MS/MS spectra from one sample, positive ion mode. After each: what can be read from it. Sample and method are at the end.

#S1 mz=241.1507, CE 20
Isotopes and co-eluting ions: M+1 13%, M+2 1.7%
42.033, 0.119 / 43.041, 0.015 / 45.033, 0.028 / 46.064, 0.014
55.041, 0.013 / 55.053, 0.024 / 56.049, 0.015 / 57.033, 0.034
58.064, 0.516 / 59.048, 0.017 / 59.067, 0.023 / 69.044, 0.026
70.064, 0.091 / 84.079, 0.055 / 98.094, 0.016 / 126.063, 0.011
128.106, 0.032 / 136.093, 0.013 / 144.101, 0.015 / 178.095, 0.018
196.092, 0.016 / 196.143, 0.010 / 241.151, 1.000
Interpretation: Ion formula probably C12H21N2O3+. Confidence 0.88. It comes off at 2.4 min.
Assigned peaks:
- 42.033 = C2H4N+
- 45.033 = C2H5O+
- 55.053 = C4H7+
- 57.033 = C3H5O+
- 58.064 = C3H8N+
- 69.044 = C3H5N2+
- 70.064 = C4H8N+
- 84.079 = C5H10N+
- 128.106 = C7H14NO+
- 241.151 = precursor

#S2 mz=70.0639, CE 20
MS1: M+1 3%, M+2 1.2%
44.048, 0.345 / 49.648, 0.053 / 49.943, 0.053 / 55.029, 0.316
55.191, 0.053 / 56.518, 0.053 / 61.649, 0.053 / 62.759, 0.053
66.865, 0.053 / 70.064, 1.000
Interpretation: The ion is C4H8N+. May be an in-source fragment. It comes off at 2.4 min.

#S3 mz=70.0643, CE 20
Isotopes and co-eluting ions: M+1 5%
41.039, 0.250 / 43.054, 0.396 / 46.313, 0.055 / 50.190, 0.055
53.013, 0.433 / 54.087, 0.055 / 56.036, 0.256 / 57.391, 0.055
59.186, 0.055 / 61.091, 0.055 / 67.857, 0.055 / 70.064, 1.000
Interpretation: The ion is C4H8N+. This scan alone may not settle the call. It comes off at 2.4 min.

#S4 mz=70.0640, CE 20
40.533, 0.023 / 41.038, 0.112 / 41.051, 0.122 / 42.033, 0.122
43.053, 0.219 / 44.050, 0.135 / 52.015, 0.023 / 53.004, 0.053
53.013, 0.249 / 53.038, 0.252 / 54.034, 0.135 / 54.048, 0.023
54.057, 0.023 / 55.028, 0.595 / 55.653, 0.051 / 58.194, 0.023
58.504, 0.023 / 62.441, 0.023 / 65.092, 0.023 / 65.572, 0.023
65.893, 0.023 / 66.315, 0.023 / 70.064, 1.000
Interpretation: C4H8N+; most likely C4H7N as [M+H]+. No structure assigned. This scan alone may not settle the call. Confidence 0.86. It comes off at 2.4 min.
Assigned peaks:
- 41.038 = C3H5+ (CH3N lost)
- 42.033 = C2H4N+ (C2H4 lost)
- 43.053 = C3H7+ (HCN lost)
- 44.050 = C2H6N+ (C2H2 lost)
- 53.038 = C4H5+ (NH3 lost)
- 54.034 = C3H4N+ (CH4 lost)
- 70.064 = precursor
Candidates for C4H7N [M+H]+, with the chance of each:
- 0.14 1-Pyrroline, C1=NCCC1
- 0.08 Butyronitrile, CCCC#N
- 0.78 something else

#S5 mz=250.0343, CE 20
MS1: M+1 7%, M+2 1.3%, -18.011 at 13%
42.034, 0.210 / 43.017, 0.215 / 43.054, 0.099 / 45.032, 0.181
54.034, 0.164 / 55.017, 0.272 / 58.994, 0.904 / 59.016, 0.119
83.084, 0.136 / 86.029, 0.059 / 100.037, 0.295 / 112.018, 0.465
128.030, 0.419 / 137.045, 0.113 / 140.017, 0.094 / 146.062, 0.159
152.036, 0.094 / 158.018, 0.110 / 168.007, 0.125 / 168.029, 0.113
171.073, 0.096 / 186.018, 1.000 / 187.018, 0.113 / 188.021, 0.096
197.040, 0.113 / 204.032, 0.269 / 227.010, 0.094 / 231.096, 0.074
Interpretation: Ion formula probably C8H12NO6S+. This scan alone may not settle the call. Confidence 0.84. It comes off at 2.4 min.
Assigned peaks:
- 42.034 = C2H4N+
- 43.017 = C2H3O+
- 43.054 = C3H7+
- 45.032 = C2H5O+
- 54.034 = C3H4N+
- 55.017 = C3H3O+
- 58.994 = C2H3S+
- 83.084 = C6H11+
- 137.045 = C4H9O5+
- 152.036 = C4H10NO3S+ (C4H2O3 lost)
- 168.029 = C7H6NO4+ (CH6O2S lost)
- 204.032 = C7H10NO4S+ (CH2O2 lost)

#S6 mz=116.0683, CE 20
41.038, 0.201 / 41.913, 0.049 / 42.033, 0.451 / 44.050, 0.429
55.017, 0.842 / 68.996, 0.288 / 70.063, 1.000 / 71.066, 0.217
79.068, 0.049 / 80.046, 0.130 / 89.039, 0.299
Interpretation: Precursor loses CH2O2 to 70.063, C2H5NO2 to 41.038. Small ions: 70.063 C4H8N+, 55.017 C3H3O+, 44.050 C2H6N+, 42.033 C2H4N+, 41.038 C3H5+. It comes off at 2.5 min.

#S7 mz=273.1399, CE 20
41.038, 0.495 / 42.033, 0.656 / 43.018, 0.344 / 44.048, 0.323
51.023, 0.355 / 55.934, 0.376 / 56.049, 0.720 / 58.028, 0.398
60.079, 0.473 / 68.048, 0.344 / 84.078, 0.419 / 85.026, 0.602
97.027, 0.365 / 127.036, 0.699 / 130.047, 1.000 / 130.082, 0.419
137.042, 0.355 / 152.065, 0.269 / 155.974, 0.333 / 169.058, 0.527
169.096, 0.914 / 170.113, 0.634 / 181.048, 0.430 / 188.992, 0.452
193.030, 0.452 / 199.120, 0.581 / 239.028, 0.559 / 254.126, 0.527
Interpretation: Small ions: 60.079 C3H10N+, 58.028 C2H4NO+, 56.049 C3H6N+, 51.023 C4H3+, 44.048 C2H6N+, 43.018 C2H3O+, 42.033 C2H4N+, 41.038 C3H5+. It comes off at 2.5 min.

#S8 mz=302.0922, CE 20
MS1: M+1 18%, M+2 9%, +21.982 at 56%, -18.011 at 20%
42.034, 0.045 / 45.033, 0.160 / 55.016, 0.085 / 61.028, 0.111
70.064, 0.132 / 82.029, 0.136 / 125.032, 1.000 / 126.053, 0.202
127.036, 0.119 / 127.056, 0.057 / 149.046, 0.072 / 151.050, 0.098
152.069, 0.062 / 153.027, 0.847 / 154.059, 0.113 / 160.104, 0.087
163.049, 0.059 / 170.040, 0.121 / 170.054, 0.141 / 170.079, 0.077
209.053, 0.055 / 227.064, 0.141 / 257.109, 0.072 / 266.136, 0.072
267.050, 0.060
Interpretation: Precursor loses C5H8O4 to 170.054. Small ions: 70.064 C4H8N+, 61.028 C2H5O2+, 55.016 C3H3O+, 45.033 C2H5O+. It comes off at 2.5 min.

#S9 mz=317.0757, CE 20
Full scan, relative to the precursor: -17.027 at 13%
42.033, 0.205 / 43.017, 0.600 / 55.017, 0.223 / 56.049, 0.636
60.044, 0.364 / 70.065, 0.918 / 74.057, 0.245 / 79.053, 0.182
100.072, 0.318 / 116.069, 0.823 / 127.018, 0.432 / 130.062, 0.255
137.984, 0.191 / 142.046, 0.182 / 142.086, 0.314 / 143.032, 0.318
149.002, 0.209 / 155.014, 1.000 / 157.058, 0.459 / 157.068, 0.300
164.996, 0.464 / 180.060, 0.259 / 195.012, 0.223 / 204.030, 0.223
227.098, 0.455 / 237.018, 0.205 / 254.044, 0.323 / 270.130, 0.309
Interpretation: Small ions: 116.069 C5H10NO2+, 70.065 C4H8N+, 60.044 C2H6NO+, 56.049 C3H6N+, 55.017 C3H3O+, 43.017 C2H3O+, 42.033 C2H4N+. Formula candidates: C10H18N2NaO6S+, score 0.12. It comes off at 2.5 min.

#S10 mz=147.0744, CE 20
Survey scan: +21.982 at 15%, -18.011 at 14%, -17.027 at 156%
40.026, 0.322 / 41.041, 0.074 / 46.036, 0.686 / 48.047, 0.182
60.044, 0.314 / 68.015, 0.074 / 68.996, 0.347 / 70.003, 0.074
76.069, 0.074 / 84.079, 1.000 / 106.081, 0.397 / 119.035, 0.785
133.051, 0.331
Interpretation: Ion formula probably C5H11N2O3+. This scan alone may not settle the call. Some main peaks are unassigned, so the spectrum may be mixed. It comes off at 2.5 min.

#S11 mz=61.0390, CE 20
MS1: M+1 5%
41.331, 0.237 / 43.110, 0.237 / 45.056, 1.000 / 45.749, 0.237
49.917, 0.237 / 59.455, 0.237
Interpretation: The ion is CH5N2O+. This scan alone may not settle the call. Some main peaks are unassigned, so the spectrum may be mixed. It comes off at 2.5 min.

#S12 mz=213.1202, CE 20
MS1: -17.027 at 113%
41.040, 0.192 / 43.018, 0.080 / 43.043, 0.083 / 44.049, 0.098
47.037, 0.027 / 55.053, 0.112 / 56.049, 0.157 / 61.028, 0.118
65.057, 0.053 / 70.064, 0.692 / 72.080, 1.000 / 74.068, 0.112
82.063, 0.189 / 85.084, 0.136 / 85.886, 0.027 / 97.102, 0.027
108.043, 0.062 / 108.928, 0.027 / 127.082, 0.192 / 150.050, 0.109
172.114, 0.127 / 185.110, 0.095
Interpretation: C10H17N2O3+; most likely C10H16N2O3 as [M+H]+. No structure assigned. This scan alone may not settle the call. Confidence 0.79. It comes off at 2.6 min.
Assigned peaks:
- 41.040 = C3H5+
- 43.018 = C2H3O+
- 44.049 = C2H6N+
- 55.053 = C4H7+
- 56.049 = C3H6N+
- 61.028 = C2H5O2+
- 70.064 = C4H8N+
- 72.080 = C4H10N+
- 108.043 = C6H6NO+

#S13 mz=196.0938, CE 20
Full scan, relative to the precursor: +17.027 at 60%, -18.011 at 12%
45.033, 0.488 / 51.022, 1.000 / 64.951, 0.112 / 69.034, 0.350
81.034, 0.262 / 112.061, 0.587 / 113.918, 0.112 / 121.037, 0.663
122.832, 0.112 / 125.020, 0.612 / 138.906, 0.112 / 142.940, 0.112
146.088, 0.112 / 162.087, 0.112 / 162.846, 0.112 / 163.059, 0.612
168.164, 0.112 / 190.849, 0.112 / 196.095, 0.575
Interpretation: Ion formula probably C10H14NO3+. This scan alone may not settle the call. It comes off at 2.6 min.

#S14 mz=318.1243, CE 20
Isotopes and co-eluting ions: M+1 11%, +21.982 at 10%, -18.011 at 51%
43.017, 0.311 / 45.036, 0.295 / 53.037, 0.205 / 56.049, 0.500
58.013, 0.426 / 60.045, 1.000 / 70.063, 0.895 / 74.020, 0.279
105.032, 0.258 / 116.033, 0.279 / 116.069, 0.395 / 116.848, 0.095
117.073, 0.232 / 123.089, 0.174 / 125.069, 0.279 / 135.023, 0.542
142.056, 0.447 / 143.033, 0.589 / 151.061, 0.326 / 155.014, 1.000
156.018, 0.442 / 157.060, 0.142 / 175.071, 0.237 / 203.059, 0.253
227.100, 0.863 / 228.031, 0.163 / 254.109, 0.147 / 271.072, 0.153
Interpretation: Precursor loses CH2O2 + H2O to 254.109. Small ions: 116.069 C5H10NO2+, 116.033 C4H6NO3+, 70.063 C4H8N+, 60.045 C2H6NO+, 56.049 C3H6N+, 43.017 C2H3O+. It comes off at 2.6 min.

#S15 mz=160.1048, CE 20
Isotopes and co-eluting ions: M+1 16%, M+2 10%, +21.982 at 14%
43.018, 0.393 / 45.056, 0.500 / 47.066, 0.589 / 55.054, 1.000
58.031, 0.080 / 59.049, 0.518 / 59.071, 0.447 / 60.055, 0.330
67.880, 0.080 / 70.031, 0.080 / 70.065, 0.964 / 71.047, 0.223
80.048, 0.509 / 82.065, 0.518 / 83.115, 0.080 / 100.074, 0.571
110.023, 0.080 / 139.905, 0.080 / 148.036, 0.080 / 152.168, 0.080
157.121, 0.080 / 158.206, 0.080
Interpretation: No annotation. It comes off at 2.6 min.

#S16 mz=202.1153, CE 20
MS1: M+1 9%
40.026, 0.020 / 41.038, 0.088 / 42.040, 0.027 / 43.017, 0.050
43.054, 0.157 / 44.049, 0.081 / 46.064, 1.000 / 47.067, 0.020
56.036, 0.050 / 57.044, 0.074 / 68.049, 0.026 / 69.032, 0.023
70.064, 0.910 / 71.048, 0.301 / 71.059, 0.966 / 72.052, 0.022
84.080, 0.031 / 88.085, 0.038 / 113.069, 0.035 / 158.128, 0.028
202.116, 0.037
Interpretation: [M+H]+ of C8H15N3O3; best candidate, uncertain: 2-Oxo-5-(3,3-dimethylguanidine-1-yl)pentanoic acid, CN(C)C(N)=NCCCC(=O)C(=O)O. Confidence 0.67. It comes off at 2.6 min.
Assigned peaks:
- 41.038 = C3H5+
- 43.017 = C2H3O+
- 43.054 = C3H7+
- 44.049 = C2H6N+
- 46.064 = C2H8N+
- 57.044 = C2H5N2+
- 70.064 = C4H8N+
- 71.048 = C4H7O+
- 71.059 = C3H7N2+
- 202.116 = precursor
Candidates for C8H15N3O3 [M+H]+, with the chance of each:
- 0.67 2-Oxo-5-(3,3-dimethylguanidine-1-yl)pentanoic acid, CN(C)C(N)=NCCCC(=O)C(=O)O
- 0.05 CN(C)NC=NCCCC(=O)C(=O)O
- 0.28 something else

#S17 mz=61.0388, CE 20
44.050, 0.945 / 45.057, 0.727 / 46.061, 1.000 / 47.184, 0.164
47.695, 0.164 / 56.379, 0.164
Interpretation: Ion formula probably CH5N2O+. This scan alone may not settle the call. Some main peaks are unassigned, so the spectrum may be mixed. It comes off at 2.6 min.

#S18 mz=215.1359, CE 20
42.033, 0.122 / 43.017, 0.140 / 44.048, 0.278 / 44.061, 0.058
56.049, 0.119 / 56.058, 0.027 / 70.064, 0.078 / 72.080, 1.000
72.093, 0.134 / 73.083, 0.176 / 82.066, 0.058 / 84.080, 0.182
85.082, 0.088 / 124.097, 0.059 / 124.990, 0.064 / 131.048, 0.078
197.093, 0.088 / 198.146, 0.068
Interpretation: C10H19N2O3+; most likely C10H18N2O3 as [M+H]+. No structure assigned. Likely class: Carboxylic acids and derivatives. This scan alone may not settle the call. Confidence 0.90. The spectrum may be mixed. It comes off at 2.6 min.
Assigned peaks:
- 42.033 = C2H4N+
- 43.017 = C2H3O+
- 44.048 = C2H6N+
- 56.049 = C3H6N+
- 70.064 = C4H8N+
- 72.080 = C4H10N+
- 82.066 = C5H8N+
- 84.080 = C5H10N+

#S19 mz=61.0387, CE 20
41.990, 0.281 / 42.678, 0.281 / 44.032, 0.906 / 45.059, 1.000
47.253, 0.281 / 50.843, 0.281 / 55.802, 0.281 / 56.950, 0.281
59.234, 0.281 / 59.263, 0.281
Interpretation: Ion formula probably CH5N2O+. This scan alone may not settle the call. Some main peaks are unassigned, so the spectrum may be mixed. It comes off at 2.6 min.

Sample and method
Organism or sample type: Homo sapiens
MS platform: Bruker TIMS tof MS
Study design: Evaluates filter aided sample preparation (FASP) as a way to isolate both protein and metabolite fractions from one urine sample. Metabolite profiles of FASP filtrate and FASP residue (concentrate) are compared with untreated raw urine by LC-MS.
Material: urine
Extract: untreated raw urine
Sample: sample source: Urine; factor: Metabolite peak Area; chromatography: Reversed phase; Bruker Intensity Solo 1.8 C18-2 (2.1 × 100 mm 1.8 μm 90 Å)
Project: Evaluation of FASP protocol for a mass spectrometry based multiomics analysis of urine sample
